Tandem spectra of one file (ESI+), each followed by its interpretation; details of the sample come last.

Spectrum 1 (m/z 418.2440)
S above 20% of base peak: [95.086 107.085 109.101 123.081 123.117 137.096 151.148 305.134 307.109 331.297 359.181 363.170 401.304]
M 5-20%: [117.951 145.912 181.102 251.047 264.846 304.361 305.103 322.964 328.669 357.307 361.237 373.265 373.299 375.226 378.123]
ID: Low-mass fragments fit 151.148 C11H19+, 137.096 C9H13O+, 123.117 C9H15+, 123.081 C8H11O+, 109.101 C8H13+, 107.085 C8H11+, 95.086 C7H11+. RT 7.0 min.

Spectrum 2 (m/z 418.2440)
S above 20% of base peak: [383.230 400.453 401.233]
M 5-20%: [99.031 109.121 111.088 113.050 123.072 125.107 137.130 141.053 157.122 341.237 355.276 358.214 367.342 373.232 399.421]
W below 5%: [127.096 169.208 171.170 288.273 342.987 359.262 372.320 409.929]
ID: Low-mass fragments fit 157.122 C9H17O2+, 125.107 C7H13N2+. RT 7.1 min.

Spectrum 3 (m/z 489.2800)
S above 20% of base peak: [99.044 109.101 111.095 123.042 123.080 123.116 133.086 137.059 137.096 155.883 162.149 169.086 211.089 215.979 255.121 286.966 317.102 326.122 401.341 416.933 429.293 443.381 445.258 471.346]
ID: Low-mass fragments fit 169.086 C9H13O3+, 162.149 C8H20NO2+, 137.096 C9H13O+, 137.059 C8H9O2+, 133.086 C6H13O3+, 123.116 C9H15+, 123.080 C8H11O+, 109.101 C8H13+. Commonly read as 133.086 (polyethylene glycol unit), though other structures fit. RT 7.1 min.

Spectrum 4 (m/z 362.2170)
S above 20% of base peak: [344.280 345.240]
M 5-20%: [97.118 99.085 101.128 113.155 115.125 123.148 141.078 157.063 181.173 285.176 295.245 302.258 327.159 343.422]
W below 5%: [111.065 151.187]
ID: Composition C17H32NO7+; not identified further. This scan alone may not settle the call. Some main peaks are unassigned, so the spectrum may be mixed. RT 7.1 min.

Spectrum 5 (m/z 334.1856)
S above 20% of base peak: [95.085 [C7H11+] 97.065 [C6H9O+] 99.044 [C5H7O2+] 101.060 [C5H9O2+] 109.065 [C7H9O+] 111.080 [C7H11O+] 113.060 [C6H9O2+] 115.076 [C6H11O2+] 123.081 [C8H11O+] 131.070 [C6H11O3+] 169.086 [C9H13O3+ loss of C6H15NO4] 215.128 [C11H19O4+ loss of C4H9NO3] 241.273 316.190]
M 5-20%: [91.053 [C7H7+] 124.084 137.096 [C9H13O+ loss of C6H15NO6] 165.145 199.042 208.227 223.773 300.066]
ID: Ion C15H28NO7+, likely [M+NH4]+ of C15H24O7; structure open. This scan alone may not settle the call. (p = 0.75). RT 7.1 min.

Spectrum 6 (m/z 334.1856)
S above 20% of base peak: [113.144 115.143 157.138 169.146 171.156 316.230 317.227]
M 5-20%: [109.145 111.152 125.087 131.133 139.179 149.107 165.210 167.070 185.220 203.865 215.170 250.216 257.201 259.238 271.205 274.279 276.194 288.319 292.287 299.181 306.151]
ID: Tentative composition C15H28NO7+. This scan alone may not settle the call. RT 7.2 min.

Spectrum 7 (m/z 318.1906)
S above 20% of base peak: [97.064 [C6H9O+] 99.044 [C5H7O2+] 115.075 [C6H11O2+] 157.086 [C8H13O3+ loss of C7H15NO3]]
M 5-20%: [95.085 [C7H11+] 101.059 [C5H9O2+] 109.064 [C7H9O+] 113.060 [C6H9O2+] 123.080 [C8H11O+ loss of C7H17NO5] 125.060 [C7H9O2+ loss of C8H19NO4] 141.091 [C8H13O2+ loss of C7H15NO4] 145.050 [C6H9O4+ loss of C9H19NO2] 169.086 [C9H13O3+ loss of C6H15NO3] 318.189 [C15H28NO6+ precursor]]
W below 5%: [111.080 [C7H11O+]]
ID: Ion C15H28NO6+, likely [M+NH4]+ of C15H24O6; structure open. (p = 0.87). RT 7.2 min.
Chance of each structure for C15H24O6 [M+NH4]+: CC=COC1C(C2COC(C)(C)O2)OC2OC(C)(C)OC21: 0.11; something else: 0.89

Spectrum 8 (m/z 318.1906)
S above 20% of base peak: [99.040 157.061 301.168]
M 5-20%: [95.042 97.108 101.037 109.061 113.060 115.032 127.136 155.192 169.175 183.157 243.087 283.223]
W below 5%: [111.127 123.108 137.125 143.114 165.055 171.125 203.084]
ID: Tentative composition C15H28NO6+. This scan alone may not settle the call. RT 7.2 min.

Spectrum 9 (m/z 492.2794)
S above 20% of base peak: [97.064 [C6H9O+] 99.044 [C5H7O2+] 101.060 [C5H9O2+] 111.080 [C7H11O+] 113.059 [C6H9O2+] 115.075 [C6H11O2+] 123.080 [C8H11O+] 125.060 [C7H9O2+] 127.075 [C7H11O2+] 131.070 [C6H11O3+] 403.353 429.371 473.360 474.466]
M 5-20%: [92.915 109.065 [C7H9O+] 109.101 [C8H13+] 155.110 175.113 207.038 231.123 [C11H19O5+] 258.080 362.717 404.346 474.201 474.237]
ID: Tentative composition C23H42NO10+. (p = 0.59). RT 7.2 min.

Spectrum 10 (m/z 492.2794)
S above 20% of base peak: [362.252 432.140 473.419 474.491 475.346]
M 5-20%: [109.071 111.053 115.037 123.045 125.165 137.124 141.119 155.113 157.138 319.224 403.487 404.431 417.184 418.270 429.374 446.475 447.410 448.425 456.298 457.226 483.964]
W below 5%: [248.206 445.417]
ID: Composition C23H42NO10+; not identified further. This scan alone may not settle the call. RT 7.2 min.

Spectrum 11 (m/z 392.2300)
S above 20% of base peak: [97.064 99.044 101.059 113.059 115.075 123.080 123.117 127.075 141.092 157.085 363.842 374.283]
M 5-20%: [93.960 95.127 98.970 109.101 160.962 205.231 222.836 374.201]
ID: Low-mass fragments fit 127.075 C7H11O2+, 123.117 C9H15+, 123.080 C8H11O+, 115.075 C6H11O2+, 113.059 C6H9O2+, 109.101 C8H13+, 101.059 C5H9O2+, 99.044 C5H7O2+, 97.064 C6H9O+. RT 7.2 min.

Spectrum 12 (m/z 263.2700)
S above 20% of base peak: [132.138 [C7H18NO+ loss of C7H17NO]]
M 5-20%: [104.992 245.117 245.153 245.226]
W below 5%: [123.080 203.106 217.158 245.189]
ID: Tentative composition C14H35N2O2+. (p = 0.74). RT 7.2 min.

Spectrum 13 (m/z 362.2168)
S above 20% of base peak: [97.064 [C6H9O+] 99.044 [C5H7O2+] 101.059 [C5H9O2+] 109.101 [C8H13+] 111.081 [C7H11O+] 113.059 [C6H9O2+] 115.075 [C6H11O2+] 123.081 [C8H11O+] 137.096 [C9H13O+] 157.086 [C8H13O3+]]
M 5-20%: [95.085 [C7H11+] 118.944 131.071 [C6H11O3+] 132.138 141.091 [C8H13O2+] 143.028 149.134 185.936 189.769 212.974 213.271 222.967 226.244 267.927]
ID: Ion C17H32NO7+, likely [M+NH4]+ of C17H28O7; structure open. (p = 0.79). RT 7.3 min.

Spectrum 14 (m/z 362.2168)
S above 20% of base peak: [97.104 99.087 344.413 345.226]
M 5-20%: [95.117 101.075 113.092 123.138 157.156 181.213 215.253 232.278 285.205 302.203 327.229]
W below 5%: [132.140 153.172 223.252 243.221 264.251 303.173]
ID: Composition C17H32NO7+; not identified further. This scan alone may not settle the call. RT 7.3 min.

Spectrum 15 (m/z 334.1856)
S above 20% of base peak: [91.054 [C7H7+] 97.065 [C6H9O+] 99.044 [C5H7O2+] 101.059 [C5H9O2+] 109.065 [C7H9O+] 113.060 [C6H9O2+] 115.075 [C6H11O2+] 123.080 [C8H11O+] 131.070 [C6H11O3+] 141.053 169.085 [C9H13O3+ loss of C6H15NO4] 171.034 194.146 215.127 [C11H19O4+ loss of C4H9NO3] 229.149 241.274 316.189 316.223]
ID: Ion C15H28NO7+, likely [M+NH4]+ of C15H24O7; structure open. This scan alone may not settle the call. (p = 0.75). RT 7.3 min.

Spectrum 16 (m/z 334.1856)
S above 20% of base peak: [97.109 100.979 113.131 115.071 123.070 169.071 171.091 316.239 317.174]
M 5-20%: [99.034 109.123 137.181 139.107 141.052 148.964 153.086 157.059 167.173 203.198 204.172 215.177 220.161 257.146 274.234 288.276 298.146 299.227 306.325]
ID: Composition C15H28NO7+; not identified further. This scan alone may not settle the call. RT 7.3 min.

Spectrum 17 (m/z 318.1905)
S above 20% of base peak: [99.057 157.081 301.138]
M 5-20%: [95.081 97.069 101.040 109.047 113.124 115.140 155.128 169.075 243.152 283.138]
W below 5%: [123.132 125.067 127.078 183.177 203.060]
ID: Composition C15H28NO6+; not identified further. This scan alone may not settle the call. Some main peaks are unassigned, so the spectrum may be mixed. RT 7.3 min.

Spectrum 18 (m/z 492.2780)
S above 20% of base peak: [95.085 [C7H11+] 97.065 [C6H9O+] 99.044 [C5H7O2+] 101.060 [C5H9O2+] 109.101 [C8H13+] 111.080 [C7H11O+] 113.060 [C6H9O2+] 115.075 [C6H11O2+] 121.101 [C9H13+] 123.080 [C8H11O+] 123.117 [C9H15+] 131.071 [C6H11O3+] 141.090 [C8H13O2+] 157.087 [C8H13O3+] 175.111 [C12H15O+] 236.238 [C16H30N+] 264.271 403.353 429.369 473.360 474.353 474.465 492.281 [C23H42NO10+ precursor]]
M 5-20%: [114.066 153.090 179.071 390.680 409.041]
ID: Tentative composition C23H42NO10+. (p = 0.59). RT 7.4 min.

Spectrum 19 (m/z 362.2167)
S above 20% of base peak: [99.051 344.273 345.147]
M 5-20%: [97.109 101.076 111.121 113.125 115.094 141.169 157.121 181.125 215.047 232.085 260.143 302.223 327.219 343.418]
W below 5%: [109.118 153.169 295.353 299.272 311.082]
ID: Composition C17H32NO7+; not identified further. This scan alone may not settle the call. RT 7.4 min.

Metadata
Acquired on: LTQ Velos ETD
Run type: blank
Method: LC-MS/MS lipidomics, positive mode
Title: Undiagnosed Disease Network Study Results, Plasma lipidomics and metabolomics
